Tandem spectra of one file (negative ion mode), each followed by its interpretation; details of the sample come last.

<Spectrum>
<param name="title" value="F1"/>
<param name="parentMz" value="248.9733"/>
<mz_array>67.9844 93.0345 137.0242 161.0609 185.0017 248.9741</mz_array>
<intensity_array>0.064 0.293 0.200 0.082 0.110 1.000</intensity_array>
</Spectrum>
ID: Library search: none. Formula: undetermined. The spectrum may be mixed. Observed at 0.3 min. Energy setting: 40.

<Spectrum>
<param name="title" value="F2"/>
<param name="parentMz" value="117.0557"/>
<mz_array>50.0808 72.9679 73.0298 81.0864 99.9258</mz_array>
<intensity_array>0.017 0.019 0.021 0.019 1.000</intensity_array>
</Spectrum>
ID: Best ion formula, uncertain: C5H9O3-. The spectrum may be mixed. Observed at 0.5 min. Energy setting: 40.

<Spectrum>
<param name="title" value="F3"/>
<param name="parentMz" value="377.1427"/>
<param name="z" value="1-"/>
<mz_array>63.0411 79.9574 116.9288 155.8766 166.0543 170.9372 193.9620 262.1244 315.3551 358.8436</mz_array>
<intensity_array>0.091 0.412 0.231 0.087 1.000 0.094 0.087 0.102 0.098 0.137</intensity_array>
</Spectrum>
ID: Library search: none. Ranked ion formulas (unconfirmed): C12H29N2O7S2-, score 0.18. Observed at 0.4 min. Energy setting: 40.

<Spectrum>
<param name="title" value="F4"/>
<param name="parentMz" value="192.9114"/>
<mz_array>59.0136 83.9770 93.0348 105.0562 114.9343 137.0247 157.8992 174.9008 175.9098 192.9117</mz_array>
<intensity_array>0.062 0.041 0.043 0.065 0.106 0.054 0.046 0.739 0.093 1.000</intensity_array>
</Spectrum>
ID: Likely inorganic or metal-containing ion. Observed at 0.7 min. Energy setting: 40.

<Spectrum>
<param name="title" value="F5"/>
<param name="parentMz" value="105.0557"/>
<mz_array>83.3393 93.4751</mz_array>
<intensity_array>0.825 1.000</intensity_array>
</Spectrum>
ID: The ion is C4H9O3-. This scan alone may not settle the call. Some main peaks are unassigned, so the spectrum may be mixed. Observed at 0.3 min. Energy setting: 40.

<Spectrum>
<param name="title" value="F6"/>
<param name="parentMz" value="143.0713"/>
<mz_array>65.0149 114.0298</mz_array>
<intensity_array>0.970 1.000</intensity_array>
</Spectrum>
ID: Best ion formula, uncertain: C7H11O3-. This scan alone may not settle the call. The spectrum may be mixed. Observed at 0.3 min. Energy setting: 40.

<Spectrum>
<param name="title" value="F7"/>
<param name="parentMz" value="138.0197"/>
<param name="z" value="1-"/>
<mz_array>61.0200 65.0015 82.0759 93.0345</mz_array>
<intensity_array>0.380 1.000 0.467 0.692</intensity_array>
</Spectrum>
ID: Best ion formula, uncertain: C6H4NO3-. Observed at 0.5 min. Energy setting: 40.

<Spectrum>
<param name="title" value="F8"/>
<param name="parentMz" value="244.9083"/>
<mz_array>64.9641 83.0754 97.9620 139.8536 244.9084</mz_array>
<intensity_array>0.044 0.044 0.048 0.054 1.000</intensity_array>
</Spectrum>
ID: Best ion formula, uncertain: C8Cl3N2O-. Observed at 0.3 min. Energy setting: 40.

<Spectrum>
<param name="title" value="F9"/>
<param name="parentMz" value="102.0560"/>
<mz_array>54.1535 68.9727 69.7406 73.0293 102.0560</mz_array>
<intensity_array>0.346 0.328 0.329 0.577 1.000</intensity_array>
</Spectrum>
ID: The ion is C4H8NO2-. This scan alone may not settle the call. Observed at 0.6 min. Energy setting: 40.

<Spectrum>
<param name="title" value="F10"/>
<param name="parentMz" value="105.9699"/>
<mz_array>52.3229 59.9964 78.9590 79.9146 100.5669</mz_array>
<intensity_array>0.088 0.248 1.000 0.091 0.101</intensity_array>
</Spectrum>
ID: Best ion formula, uncertain: CHNO3P-. Observed at 0.5 min. Energy setting: 40.
Peak formulas, by exact mass: 78.9590 = O3P- (loss of HCN)
Candidates for CH2NO3P [M-H]-, with the chance of each: cyanophosphonic acid, N#CP(=O)(O)O: 0.40; other: 0.60

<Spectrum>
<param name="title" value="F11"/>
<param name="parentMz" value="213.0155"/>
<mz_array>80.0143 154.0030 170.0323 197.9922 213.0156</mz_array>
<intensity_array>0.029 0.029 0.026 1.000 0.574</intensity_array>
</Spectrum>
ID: Ion C7H5N2O6-, likely [M-H]- of C7H6N2O6; structure open. Class: Phenols. Observed at 0.6 min. Energy setting: 40.

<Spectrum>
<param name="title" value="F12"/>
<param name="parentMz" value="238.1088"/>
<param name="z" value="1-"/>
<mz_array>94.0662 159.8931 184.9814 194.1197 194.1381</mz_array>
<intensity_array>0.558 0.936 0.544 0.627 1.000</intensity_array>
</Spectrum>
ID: Best ion formula, uncertain: C12H16NO4-. The spectrum may be mixed. Observed at 0.3 min. Energy setting: 40.

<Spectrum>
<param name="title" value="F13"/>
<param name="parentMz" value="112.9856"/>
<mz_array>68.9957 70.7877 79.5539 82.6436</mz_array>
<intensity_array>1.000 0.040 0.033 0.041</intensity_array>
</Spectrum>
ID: Likely Trifluoroacetic acid, O=C(O)C(F)(F)F (C2HF3O2, [M-H]-). Class: Carboxylic acids and derivatives. This scan alone may not settle the call. Observed at 0.5 min. Energy setting: 40.
Peak formulas, by exact mass: 68.9957 = CF3- (loss of CO2)
Candidates for C2HF3O2 [M-H]-, with the chance of each: Trifluoroacetic acid, O=C(O)C(F)(F)F: 0.72; other: 0.28

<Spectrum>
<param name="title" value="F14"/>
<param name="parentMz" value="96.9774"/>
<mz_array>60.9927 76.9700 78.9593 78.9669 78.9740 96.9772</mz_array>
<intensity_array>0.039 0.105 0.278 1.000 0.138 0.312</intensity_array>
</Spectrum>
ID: Likely inorganic or metal-containing ion. The spectrum may be mixed. Observed at 0.4 min. Energy setting: 40.

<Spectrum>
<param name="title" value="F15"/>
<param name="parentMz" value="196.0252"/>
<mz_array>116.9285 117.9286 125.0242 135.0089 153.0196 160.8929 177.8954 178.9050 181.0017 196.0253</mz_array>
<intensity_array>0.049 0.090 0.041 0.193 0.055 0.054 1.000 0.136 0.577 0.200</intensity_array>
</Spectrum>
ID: Ion C8H6NO5-, likely [M-H]- of C8H7NO5; structure open. The spectrum may be mixed. Observed at 0.6 min. Energy setting: 40.

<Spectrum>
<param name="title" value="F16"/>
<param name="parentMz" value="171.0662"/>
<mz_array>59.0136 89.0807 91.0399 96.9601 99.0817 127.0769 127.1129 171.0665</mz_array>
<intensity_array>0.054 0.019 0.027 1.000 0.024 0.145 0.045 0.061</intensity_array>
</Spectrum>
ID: The ion is C8H11O4-. The spectrum may be mixed. Observed at 0.3 min. Energy setting: 40.

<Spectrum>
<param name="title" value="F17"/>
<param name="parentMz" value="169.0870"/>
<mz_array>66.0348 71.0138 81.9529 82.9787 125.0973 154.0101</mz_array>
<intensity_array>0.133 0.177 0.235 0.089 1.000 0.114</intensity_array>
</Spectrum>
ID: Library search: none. Ranked ion formulas (unconfirmed): C9H13O3-, score 0.60. If C9H13O3-: fragment formulas: 125.0973 C8H13O-, 71.0138 C3H3O2-. Mass differences fit CO2 to 125.0973. The spectrum may be mixed. Observed at 0.7 min. Energy setting: 40.

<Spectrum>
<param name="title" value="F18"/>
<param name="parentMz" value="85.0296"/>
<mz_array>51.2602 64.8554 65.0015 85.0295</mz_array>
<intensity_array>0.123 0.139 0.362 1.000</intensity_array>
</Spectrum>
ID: Best ion formula, uncertain: C4H5O2-. Possibly formed in the source. Observed at 0.4 min. Energy setting: 40.

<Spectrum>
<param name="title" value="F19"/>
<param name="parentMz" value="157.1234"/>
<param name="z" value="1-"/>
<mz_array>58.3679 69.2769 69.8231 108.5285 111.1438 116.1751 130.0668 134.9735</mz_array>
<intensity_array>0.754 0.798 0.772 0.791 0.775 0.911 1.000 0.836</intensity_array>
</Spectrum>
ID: Best ion formula, uncertain: C9H17O2-. Some main peaks are unassigned, so the spectrum may be mixed. Observed at 0.5 min. Energy setting: 40.

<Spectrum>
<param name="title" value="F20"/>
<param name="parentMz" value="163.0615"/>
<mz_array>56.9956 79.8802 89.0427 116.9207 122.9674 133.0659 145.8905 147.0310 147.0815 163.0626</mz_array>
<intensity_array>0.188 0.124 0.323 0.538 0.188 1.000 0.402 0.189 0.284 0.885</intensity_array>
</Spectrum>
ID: Best ion formula, uncertain: C6H11O5-. Another ion of the same compound would help confirm this. The spectrum may be mixed. Observed at 0.5 min. Energy setting: 40.

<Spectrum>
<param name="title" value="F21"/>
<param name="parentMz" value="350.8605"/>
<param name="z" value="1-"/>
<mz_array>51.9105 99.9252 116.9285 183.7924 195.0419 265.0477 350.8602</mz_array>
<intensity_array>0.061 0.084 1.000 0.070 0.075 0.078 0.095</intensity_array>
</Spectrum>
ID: Likely inorganic or metal-containing ion. Observed at 0.5 min. Energy setting: 40.

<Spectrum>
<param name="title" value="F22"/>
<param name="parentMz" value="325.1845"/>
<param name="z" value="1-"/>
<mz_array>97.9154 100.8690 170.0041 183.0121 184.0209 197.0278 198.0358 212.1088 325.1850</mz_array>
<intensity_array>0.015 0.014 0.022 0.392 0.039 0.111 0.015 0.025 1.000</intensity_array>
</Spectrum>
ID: [M-H]- of C18H30O3S; a weak lead is 4-dodecan-6-ylbenzenesulfonic acid, CCCCCCC(CCCCC)c1ccc(S(=O)(=O)O)cc1 or something close to it. Class: Benzene and substituted derivatives. Observed at 0.2 min. Energy setting: 40.
Peak formulas, by exact mass: 325.1850 = C18H29O3S- precursor; 197.0278 = C9H9O3S- (loss of C9H20); 183.0121 = C8H7O3S- (loss of C10H22)
Candidates for C18H30O3S [M-H]-, with the chance of each: 4-dodecan-3-ylbenzenesulfonic acid, CCCCCCCCCC(CC)c1ccc(S(=O)(=O)O)cc1: 0.30; 4-dodecan-2-ylbenzenesulfonic acid, CCCCCCCCCCC(C)c1ccc(S(=O)(=O)O)cc1: 0.09; 4-dodecan-6-ylbenzenesulfonic acid, CCCCCCC(CCCCC)c1ccc(S(=O)(=O)O)cc1: 0.03; 4-(4,6,8-trimethylnonan-3-yl)benzenesulfonic acid, CCC(c1ccc(S(=O)(=O)O)cc1)C(C)CC(C)CC(C)C: 0.03; other: 0.55

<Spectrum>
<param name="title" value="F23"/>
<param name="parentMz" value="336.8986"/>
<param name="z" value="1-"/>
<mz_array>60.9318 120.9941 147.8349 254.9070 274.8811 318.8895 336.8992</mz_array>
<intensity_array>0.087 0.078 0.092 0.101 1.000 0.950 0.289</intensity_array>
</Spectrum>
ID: Likely inorganic or metal-containing ion. Observed at 0.3 min. Energy setting: 40.

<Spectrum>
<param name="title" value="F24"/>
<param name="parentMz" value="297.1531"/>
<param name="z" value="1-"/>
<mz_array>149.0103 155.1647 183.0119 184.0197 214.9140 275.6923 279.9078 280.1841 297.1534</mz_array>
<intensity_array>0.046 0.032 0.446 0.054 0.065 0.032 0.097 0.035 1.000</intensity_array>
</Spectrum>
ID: The ion is C16H25O3S-. Class: Benzene and substituted derivatives. This scan alone may not settle the call. The spectrum may be mixed. Observed at 0.3 min. Energy setting: 40.
Peak formulas, by exact mass: 297.1534 = C16H25O3S- precursor; 184.0197 = C8H8O3S-•; 183.0119 = C8H7O3S- (loss of C8H18)

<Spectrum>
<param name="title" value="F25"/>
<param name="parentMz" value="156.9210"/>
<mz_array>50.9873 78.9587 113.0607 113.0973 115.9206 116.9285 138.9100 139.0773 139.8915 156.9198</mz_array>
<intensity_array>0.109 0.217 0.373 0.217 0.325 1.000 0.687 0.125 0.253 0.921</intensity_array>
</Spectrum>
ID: Likely inorganic or metal-containing ion. The spectrum may be mixed. Observed at 0.7 min. Energy setting: 40.

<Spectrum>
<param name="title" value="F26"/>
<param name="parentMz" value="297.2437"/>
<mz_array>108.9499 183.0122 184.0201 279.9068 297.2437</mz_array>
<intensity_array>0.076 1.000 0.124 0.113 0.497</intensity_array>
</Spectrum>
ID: Best ion formula, uncertain: C18H33O3-. The spectrum may be mixed. Observed at 0.4 min. Energy setting: 40.

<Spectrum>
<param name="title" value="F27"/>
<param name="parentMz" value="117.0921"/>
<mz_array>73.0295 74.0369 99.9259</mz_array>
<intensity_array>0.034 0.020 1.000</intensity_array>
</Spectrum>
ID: Best ion formula, uncertain: C6H13O2-. The spectrum may be mixed. Observed at 0.3 min. Energy setting: 40.

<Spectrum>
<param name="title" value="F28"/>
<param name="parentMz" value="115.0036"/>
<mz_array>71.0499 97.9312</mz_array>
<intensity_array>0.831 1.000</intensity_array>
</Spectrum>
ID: Best ion formula, uncertain: C4H3O4-. The spectrum may be mixed. Observed at 0.3 min. Energy setting: 40.

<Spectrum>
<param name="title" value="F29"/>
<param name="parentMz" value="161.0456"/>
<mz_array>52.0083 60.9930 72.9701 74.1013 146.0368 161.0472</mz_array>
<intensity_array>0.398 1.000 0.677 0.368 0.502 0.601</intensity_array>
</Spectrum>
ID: The ion is C6H9O5-. The spectrum may be mixed. Observed at 0.3 min. Energy setting: 40.

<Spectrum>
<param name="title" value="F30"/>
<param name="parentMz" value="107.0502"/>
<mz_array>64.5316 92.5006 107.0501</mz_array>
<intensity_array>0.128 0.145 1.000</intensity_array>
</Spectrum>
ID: Best ion formula, uncertain: C7H7O-. Possibly formed in the source. Observed at 0.4 min. Energy setting: 40.

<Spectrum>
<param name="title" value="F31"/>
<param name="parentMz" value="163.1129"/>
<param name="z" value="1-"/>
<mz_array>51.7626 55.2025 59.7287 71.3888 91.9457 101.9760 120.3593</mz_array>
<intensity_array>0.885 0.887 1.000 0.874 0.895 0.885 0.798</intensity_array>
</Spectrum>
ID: The ion is C11H15O-. This scan alone may not settle the call. Some main peaks are unassigned, so the spectrum may be mixed. Observed at 0.3 min. Energy setting: 40.

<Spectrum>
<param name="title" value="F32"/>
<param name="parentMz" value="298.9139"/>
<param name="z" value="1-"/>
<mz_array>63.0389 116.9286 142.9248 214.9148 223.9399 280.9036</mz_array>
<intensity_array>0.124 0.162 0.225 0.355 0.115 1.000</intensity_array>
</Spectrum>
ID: Likely inorganic or metal-containing ion. The spectrum may be mixed. Observed at 0.7 min. Energy setting: 40.

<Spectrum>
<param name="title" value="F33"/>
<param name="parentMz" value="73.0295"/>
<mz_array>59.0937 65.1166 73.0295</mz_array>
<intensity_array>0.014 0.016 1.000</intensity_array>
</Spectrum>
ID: The ion is C3H5O2-. Possibly formed in the source. Observed at 0.7 min. Energy setting: 40.

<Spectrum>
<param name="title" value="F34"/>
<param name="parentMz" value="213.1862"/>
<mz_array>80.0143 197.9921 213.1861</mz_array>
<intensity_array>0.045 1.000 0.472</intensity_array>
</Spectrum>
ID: Best ion formula, uncertain: C13H25O2-. This scan alone may not settle the call. Some main peaks are unassigned, so the spectrum may be mixed. The spectrum may be mixed. Observed at 0.5 min. Energy setting: 40.

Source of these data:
MS platform: Thermo Q Exactive HF-X Orbitrap
Preparation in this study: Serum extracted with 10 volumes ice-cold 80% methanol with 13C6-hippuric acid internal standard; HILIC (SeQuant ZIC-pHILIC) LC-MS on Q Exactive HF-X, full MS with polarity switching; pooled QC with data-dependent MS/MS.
Run details: run type: pooled QC; method: negative ion data-dependent MS/MS; chromatography: HILIC; SeQuant ZIC- pHILIC (150 x 2.1mm,5um); material: Blood (serum)
Project: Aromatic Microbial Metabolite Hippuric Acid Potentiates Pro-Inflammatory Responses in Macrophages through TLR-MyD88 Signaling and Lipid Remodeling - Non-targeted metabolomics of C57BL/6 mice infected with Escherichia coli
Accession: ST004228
